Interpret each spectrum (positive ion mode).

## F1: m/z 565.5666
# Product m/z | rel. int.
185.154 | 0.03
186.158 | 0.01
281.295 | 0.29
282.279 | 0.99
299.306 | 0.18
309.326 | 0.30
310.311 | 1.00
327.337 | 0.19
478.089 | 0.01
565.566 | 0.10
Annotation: Likely N-[2-(hexadecanoylamino)ethyl]octadecanamide, CCCCCCCCCCCCCCCCCC(=O)NCCNC(=O)CCCCCCCCCCCCCCC or a close isomer (C36H72N2O2, [M+H]+). Likely class: Fatty Acyls. Estimated probability 0.73. RT = 12.6 min.
Chance of each structure for C36H72N2O2 [M+H]+: N-[2-(hexadecanoylamino)ethyl]octadecanamide, CCCCCCCCCCCCCCCCCC(=O)NCCNC(=O)CCCCCCCCCCCCCCC: 0.73 | other: 0.27
Peaks: 281.295: C18H37N2+ | 282.279: C18H36NO+ | 299.306: C18H39N2O+ | 310.311: C20H40NO+ | 327.337: C20H43N2O+ | 565.566: precursor

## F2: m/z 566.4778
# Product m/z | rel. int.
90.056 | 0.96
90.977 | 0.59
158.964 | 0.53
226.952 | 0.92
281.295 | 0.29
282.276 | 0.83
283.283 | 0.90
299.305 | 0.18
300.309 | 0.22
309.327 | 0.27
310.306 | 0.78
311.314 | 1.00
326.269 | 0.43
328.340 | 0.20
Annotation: The ion is C34H64NO5+. A better scan would help confirm this. Much of the strong signal is not assigned to this ion. RT = 12.6 min

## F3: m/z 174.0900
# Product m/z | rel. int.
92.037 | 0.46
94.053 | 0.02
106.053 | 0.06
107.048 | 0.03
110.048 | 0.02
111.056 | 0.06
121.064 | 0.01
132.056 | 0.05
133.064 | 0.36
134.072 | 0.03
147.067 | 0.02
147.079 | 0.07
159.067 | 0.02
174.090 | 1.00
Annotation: Losses from the precursor: HCN to 147.079. By mass alone: 134.072 C7H8N3+, 132.056 C7H6N3+. Formula: undetermined. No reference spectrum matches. RT = 12.6 min

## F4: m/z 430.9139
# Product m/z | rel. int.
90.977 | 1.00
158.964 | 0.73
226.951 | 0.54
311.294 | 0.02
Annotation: Probably not a sample metabolite as such: salt cluster ion, C6H6O12Na7+. Estimated probability 0.84. RT = 12.7 min

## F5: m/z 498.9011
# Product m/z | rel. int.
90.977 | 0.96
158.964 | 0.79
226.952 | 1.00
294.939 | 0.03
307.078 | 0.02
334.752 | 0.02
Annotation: Probably not a sample metabolite as such: salt cluster ion, C7H3O10F6Na6+. Estimated probability 0.96. RT = 12.7 min

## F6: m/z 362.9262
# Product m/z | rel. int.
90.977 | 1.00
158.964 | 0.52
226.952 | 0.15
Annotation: Probably not a sample metabolite as such: salt cluster ion, C5H5O10Na6+. Estimated probability 0.94. RT = 12.7 min

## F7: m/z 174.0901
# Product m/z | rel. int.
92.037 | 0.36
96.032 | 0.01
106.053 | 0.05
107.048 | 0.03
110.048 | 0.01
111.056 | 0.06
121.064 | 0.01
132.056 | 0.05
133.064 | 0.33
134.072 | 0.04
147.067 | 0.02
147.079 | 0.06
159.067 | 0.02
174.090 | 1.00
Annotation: Losses from the precursor: HCN to 147.079. By mass alone: 134.072 C7H8N3+, 132.056 C7H6N3+. Formula: undetermined. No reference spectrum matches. RT = 12.7 min

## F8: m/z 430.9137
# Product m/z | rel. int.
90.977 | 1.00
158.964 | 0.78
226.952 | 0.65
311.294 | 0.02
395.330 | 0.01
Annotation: Probably not a sample metabolite as such: salt cluster ion, C6H6O12Na7+. Estimated probability 0.84. RT = 12.8 min

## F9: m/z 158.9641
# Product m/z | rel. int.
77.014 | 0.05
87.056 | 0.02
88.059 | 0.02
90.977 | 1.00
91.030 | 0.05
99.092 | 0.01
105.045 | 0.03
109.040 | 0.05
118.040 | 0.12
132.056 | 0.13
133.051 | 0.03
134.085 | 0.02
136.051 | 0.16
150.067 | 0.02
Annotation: Formula: undetermined. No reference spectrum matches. RT = 12.8 min

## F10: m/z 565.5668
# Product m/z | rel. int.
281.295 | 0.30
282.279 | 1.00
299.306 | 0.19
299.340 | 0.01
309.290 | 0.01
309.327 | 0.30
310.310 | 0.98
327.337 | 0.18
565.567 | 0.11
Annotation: Likely N-[2-(hexadecanoylamino)ethyl]octadecanamide, CCCCCCCCCCCCCCCCCC(=O)NCCNC(=O)CCCCCCCCCCCCCCC or a close isomer (C36H72N2O2, [M+H]+). Likely class: Fatty Acyls. Estimated probability 0.73. RT = 12.8 min.
Chance of each structure for C36H72N2O2 [M+H]+: N-[2-(hexadecanoylamino)ethyl]octadecanamide, CCCCCCCCCCCCCCCCCC(=O)NCCNC(=O)CCCCCCCCCCCCCCC: 0.73 | other: 0.27
Peaks: 281.295: C18H37N2+ | 282.279: C18H36NO+ | 299.306: C18H39N2O+ | 309.327: C20H41N2+ | 327.337: C20H43N2O+ | 565.567: precursor

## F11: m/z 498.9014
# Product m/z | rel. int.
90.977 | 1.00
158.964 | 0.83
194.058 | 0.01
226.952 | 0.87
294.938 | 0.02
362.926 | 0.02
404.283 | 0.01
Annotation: Probably not a sample metabolite as such: salt cluster ion, C7H3O10F6Na6+. Estimated probability 0.96. RT = 12.8 min

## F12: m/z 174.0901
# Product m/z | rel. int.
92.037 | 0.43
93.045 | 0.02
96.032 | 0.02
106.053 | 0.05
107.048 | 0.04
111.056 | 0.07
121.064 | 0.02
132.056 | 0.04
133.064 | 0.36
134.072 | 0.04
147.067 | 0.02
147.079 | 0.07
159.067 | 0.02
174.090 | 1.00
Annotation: Losses from the precursor: HCN to 147.079. By mass alone: 134.072 C7H8N3+, 132.056 C7H6N3+. Formula: undetermined. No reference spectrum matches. RT = 12.8 min

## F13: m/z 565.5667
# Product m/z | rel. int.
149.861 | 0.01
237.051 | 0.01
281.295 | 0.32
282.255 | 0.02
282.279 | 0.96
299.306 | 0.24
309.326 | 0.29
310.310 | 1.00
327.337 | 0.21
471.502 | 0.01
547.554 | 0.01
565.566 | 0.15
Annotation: The ion is C36H73N2O2+. RT = 12.9 min

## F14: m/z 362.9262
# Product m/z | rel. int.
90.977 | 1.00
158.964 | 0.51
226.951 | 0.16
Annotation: Probably not a sample metabolite as such: salt cluster ion, C5H5O10Na6+. Estimated probability 0.94. RT = 12.9 min

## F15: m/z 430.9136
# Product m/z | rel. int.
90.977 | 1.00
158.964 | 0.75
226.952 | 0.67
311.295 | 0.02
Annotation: Probably not a sample metabolite as such: salt cluster ion, C6H6O12Na7+. Estimated probability 0.84. RT = 13.0 min

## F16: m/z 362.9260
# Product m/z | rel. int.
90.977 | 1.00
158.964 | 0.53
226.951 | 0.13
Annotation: Probably not a sample metabolite as such: salt cluster ion, C5H5O10Na6+. Estimated probability 0.94. RT = 13.0 min

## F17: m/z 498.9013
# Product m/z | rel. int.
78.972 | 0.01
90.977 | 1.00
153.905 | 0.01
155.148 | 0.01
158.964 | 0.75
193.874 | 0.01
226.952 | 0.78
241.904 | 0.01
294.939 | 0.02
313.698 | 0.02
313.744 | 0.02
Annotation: Probably not a sample metabolite as such: salt cluster ion, C7H3O10F6Na6+. Estimated probability 0.96. RT = 13.0 min

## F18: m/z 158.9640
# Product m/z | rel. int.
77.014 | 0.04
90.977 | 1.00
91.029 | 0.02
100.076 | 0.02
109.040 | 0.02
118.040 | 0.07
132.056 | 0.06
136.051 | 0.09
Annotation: Likely inorganic or metal-containing ion. A better scan would help confirm this. Estimated probability 0.78. RT = 13.0 min

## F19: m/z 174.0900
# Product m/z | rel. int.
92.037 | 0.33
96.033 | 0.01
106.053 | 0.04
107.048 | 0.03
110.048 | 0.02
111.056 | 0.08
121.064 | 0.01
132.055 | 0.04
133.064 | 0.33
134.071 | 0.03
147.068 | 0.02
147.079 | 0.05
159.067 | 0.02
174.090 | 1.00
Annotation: Losses from the precursor: HCN to 147.079. By mass alone: 134.071 C7H8N3+. Formula: undetermined. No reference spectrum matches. RT = 13.0 min

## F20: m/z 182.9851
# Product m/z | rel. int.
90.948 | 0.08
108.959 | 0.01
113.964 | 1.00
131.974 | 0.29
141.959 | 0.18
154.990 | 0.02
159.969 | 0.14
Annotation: Likely inorganic or metal-containing ion. Estimated probability 0.80. RT = 13.2 min

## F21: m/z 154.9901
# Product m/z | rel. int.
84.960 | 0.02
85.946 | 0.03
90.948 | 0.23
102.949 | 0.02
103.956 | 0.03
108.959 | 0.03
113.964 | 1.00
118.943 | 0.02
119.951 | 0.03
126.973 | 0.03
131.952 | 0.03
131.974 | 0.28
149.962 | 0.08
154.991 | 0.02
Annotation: Likely inorganic or metal-containing ion. Estimated probability 0.80. RT = 13.2 min

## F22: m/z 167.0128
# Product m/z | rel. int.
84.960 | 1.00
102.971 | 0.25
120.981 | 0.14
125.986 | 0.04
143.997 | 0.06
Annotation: Likely inorganic or metal-containing ion. Estimated probability 0.80. RT = 13.2 min

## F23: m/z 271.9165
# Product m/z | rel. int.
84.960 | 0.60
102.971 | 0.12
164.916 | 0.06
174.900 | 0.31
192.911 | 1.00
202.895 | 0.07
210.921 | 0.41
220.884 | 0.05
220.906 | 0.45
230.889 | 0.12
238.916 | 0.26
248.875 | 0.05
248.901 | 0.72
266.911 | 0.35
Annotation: Likely inorganic or metal-containing ion. Estimated probability 0.80. RT = 13.2 min

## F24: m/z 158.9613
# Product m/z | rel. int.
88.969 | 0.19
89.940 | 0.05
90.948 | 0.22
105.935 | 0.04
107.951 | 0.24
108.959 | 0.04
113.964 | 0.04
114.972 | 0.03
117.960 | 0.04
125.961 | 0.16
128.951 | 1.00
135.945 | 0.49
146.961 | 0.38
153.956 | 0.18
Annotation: Likely inorganic or metal-containing ion. Estimated probability 0.80. RT = 13.2 min

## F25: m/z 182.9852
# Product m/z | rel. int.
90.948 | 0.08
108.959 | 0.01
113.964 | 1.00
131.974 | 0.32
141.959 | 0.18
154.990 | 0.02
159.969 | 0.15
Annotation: Likely inorganic or metal-containing ion. Estimated probability 0.80. RT = 13.3 min

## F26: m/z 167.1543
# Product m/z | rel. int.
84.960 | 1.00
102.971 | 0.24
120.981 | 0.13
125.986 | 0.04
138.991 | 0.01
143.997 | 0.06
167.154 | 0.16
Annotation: Likely inorganic or metal-containing ion. A better scan would help confirm this. Estimated probability 0.78. RT = 13.3 min

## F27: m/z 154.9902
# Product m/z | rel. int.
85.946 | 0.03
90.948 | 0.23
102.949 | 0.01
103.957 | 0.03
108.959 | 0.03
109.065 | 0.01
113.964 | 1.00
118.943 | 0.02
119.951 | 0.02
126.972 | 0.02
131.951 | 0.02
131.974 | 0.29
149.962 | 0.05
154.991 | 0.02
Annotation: Likely inorganic or metal-containing ion. Estimated probability 0.80. RT = 13.3 min

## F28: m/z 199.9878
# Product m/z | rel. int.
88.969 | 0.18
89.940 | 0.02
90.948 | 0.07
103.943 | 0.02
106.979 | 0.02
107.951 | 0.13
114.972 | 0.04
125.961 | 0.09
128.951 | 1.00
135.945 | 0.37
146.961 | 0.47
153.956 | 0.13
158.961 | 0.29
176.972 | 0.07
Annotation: Likely inorganic or metal-containing ion. Estimated probability 0.80. RT = 13.3 min

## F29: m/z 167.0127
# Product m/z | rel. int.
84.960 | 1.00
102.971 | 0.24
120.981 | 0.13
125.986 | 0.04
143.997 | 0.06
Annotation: Likely inorganic or metal-containing ion. Estimated probability 0.80. RT = 13.3 min

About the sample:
Source given for the study: environmental samples
Mass spectrometer: Q Exactive
Preparation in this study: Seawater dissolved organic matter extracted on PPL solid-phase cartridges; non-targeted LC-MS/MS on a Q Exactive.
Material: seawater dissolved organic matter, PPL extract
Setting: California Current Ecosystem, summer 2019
Extract: PPL solid-phase extraction
Title: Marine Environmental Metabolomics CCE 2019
